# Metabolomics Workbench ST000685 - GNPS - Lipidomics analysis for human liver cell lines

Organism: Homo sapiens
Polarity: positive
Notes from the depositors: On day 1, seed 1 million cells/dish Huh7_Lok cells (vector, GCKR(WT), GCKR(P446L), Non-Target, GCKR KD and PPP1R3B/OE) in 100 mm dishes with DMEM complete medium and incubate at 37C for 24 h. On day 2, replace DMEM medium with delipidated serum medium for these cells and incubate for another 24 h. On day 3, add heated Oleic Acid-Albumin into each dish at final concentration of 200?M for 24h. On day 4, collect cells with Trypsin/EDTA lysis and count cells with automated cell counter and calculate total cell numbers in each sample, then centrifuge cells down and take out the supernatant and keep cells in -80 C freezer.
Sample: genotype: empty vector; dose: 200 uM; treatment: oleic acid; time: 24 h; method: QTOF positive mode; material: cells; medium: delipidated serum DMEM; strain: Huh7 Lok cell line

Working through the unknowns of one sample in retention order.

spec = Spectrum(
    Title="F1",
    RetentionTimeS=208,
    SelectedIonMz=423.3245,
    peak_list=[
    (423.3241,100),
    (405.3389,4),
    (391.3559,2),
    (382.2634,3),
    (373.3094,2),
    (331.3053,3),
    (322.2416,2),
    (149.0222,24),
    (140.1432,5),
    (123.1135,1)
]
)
Composition C27H44NaO2+; not identified further. This ion alone may not settle the call.

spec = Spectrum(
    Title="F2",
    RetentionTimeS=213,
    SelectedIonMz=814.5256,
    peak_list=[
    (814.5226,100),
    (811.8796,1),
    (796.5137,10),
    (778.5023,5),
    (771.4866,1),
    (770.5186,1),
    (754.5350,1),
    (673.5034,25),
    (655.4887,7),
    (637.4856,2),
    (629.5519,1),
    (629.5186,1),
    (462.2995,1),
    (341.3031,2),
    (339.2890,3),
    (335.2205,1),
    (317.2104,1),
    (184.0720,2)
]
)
Precursor loses H2O to 796.5137, 2 H2O to 778.5023, C2H8NO4P to 673.5034. Formula: undetermined. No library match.

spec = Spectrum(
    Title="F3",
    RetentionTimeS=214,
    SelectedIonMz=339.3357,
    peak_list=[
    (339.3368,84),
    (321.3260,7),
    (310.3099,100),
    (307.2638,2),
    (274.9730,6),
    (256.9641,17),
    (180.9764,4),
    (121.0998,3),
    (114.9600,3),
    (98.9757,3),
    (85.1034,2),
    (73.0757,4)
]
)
Tentative formulas, best first: C21H43N2O+ (score 0.53, explains 42%). If right, neutral C21H42N2O, [M+H]+. Under C21H43N2O+: peaks explained: 321.3260 C21H41N2+, 310.3099 C20H40NO+, 73.0757 C3H9N2+. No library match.

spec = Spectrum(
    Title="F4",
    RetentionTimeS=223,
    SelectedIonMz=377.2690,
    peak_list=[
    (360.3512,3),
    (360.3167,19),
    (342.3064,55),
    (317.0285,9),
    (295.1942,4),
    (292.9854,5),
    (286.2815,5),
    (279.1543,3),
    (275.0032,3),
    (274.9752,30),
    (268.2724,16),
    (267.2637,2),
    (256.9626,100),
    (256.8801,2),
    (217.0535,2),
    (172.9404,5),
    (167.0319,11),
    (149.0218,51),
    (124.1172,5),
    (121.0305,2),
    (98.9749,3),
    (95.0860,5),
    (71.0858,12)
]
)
Low-mass fragments fit 95.0860 C7H11+, 71.0858 C5H11+. Formula: undetermined. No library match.

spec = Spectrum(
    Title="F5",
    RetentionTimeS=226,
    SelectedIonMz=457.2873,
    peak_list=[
    (457.2866,93,"C28H42O3P+ (precursor)"),
    (401.2235,100,"C24H34O3P+ loss of C4H8"),
    (399.9472,2),
    (397.2914,9),
    (345.1613,32,"C20H26O3P+"),
    (323.2231,2),
    (289.0983,17,"C16H18O3P+"),
    (285.1647,2)
]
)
C28H42O3P+; most likely C28H41O3P as [M+H]+. No structure assigned.
Candidates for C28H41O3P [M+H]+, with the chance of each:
- CC(C)(C)c1cc(C(C)(C)C)c2op(O)oc3c(C(C)(C)C)cc(C(C)(C)C)cc3c2c1, p=0.27
- something else, p=0.73

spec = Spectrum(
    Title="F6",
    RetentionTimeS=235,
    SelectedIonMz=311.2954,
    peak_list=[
    (311.2953,100,"C20H39O2+ (precursor)"),
    (294.2090,1),
    (293.2802,1),
    (293.1937,2),
    (275.2823,4),
    (251.1291,5),
    (239.2368,24,"C16H31O+ loss of C4H8O"),
    (219.2196,2),
    (208.9297,10),
    (193.1169,2),
    (163.1490,2,"C12H19+"),
    (151.1466,1),
    (135.1145,2),
    (127.1492,1),
    (125.1358,3),
    (123.1157,6,"C9H15+"),
    (111.1126,2),
    (109.1000,5,"C8H13+"),
    (97.0987,2),
    (95.0850,5,"C7H11+"),
    (85.1022,5,"C6H13+"),
    (83.0837,3),
    (81.0691,3,"C6H9+"),
    (71.0868,8),
    (69.0723,3),
    (67.0566,2),
    (57.0711,4),
    (55.0565,1)
]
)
Best ion formula, uncertain: C20H39O2+. A better scan would help confirm this.

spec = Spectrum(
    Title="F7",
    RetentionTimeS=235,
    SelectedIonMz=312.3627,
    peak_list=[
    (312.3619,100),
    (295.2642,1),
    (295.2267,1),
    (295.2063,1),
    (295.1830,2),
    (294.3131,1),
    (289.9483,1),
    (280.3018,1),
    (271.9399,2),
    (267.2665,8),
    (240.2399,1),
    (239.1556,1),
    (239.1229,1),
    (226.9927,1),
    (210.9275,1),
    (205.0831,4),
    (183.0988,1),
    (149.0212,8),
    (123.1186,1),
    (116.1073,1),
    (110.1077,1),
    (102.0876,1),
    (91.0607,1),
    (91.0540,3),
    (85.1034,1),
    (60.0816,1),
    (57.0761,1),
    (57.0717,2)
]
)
Low-mass fragments fit 91.0540 C7H7+, 60.0816 C3H10N+. Possible markers: 91.0540 (benzyl or tropylium). Formula: undetermined. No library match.

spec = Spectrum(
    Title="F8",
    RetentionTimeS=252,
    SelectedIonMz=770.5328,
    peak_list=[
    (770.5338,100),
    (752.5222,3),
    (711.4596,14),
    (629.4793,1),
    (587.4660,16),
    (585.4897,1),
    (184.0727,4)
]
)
Precursor loses H2O to 752.5222, C3H9N to 711.4596. Formula: undetermined. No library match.

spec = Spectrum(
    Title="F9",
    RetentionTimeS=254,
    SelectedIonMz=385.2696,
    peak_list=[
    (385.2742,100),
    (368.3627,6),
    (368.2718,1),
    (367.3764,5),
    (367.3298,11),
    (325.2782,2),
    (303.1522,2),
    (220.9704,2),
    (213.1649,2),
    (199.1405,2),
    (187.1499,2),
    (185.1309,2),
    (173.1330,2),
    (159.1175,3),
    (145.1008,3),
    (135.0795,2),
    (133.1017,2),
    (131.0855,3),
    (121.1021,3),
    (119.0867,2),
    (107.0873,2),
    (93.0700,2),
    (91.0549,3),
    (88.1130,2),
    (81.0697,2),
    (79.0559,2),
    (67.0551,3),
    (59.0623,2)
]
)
Low-mass fragments fit 173.1330 C13H17+, 159.1175 C12H15+, 145.1008 C11H13+, 133.1017 C10H13+, 131.0855 C10H11+, 121.1021 C9H13+, 93.0700 C7H9+, 91.0549 C7H7+, 88.1130 C5H14N+, 81.0697 C6H9+, 67.0551 C5H7+. Possible markers: 91.0549 (benzyl or tropylium). Formula: undetermined. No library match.

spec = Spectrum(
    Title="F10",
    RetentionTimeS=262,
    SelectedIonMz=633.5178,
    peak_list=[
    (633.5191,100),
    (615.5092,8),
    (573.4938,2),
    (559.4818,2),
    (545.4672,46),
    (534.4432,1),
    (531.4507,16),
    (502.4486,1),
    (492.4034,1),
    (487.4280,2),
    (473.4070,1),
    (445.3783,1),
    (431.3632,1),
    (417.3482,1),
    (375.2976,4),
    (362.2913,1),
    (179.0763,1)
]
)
Tentative formulas, best first: C38H69N2O5+ (score 0.21, explains 94%). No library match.

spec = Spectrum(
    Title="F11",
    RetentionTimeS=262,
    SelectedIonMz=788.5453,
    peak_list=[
    (788.5413,100,"C42H79NO10P+ (precursor)"),
    (771.5453,1),
    (770.5332,10,"C42H77NO9P+ loss of H2O"),
    (754.5433,5),
    (752.5283,1),
    (745.4663,1),
    (729.4692,10,"C39H70O10P+ loss of C3H9N"),
    (729.4120,1),
    (658.4069,1,"C34H61NO9P+"),
    (647.5007,6,"C36H72O7P+"),
    (605.4781,8,"C37H65O6+"),
    (603.5297,1),
    (603.5010,1),
    (545.4712,1),
    (522.3618,1),
    (398.3033,1),
    (185.0754,1),
    (184.0728,14,"C5H15NO4P+")
]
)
Tentatively the lipid PC 34:3;O2 (C42H78NO10P, [M+H]+).

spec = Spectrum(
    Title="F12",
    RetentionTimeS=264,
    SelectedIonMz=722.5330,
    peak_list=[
    (722.5336,100,"C38H77NO9P+ (precursor)"),
    (704.5253,1,"C38H75NO8P+ loss of H2O"),
    (539.4058,1),
    (496.3401,6,"C24H51NO7P+"),
    (484.2938,1),
    (478.3289,2,"C24H49NO6P+"),
    (184.0719,26,"C5H15NO4P+"),
    (124.9996,1)
]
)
Tentatively the lipid PC 30:0;O (C38H76NO9P, [M+H]+).

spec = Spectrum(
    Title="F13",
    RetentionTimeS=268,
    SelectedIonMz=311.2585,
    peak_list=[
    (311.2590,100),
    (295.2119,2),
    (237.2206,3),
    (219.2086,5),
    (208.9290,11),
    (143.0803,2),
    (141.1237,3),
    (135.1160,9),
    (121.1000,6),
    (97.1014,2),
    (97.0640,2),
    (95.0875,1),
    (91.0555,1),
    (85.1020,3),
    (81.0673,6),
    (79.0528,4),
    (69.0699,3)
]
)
C19H35O3+; most likely C19H34O3 as [M+H]+. No structure assigned.

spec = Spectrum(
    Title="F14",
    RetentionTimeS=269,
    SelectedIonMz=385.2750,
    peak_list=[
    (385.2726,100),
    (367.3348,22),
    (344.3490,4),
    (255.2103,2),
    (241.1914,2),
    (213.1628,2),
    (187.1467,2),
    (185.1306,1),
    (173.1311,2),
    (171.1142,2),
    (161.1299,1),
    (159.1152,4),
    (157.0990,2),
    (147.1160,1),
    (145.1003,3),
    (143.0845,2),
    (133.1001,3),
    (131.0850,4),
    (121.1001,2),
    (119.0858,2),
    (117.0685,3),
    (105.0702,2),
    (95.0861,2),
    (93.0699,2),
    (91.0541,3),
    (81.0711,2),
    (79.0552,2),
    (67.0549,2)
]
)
Best ion formula, uncertain: C25H37O3+. A better scan would help confirm this.

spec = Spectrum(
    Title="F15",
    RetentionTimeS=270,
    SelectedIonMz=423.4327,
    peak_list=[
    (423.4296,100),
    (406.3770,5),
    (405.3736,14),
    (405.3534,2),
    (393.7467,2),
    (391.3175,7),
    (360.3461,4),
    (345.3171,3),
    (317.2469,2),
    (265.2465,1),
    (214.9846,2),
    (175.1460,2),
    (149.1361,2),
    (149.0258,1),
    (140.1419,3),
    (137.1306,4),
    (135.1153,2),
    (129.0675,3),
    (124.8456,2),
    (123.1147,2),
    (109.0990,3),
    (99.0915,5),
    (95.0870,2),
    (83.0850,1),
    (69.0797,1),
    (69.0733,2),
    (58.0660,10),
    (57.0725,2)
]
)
Low-mass fragments fit 99.0915 C5H11N2+, 83.0850 C6H11+, 58.0660 C3H8N+. Formula: undetermined. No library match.
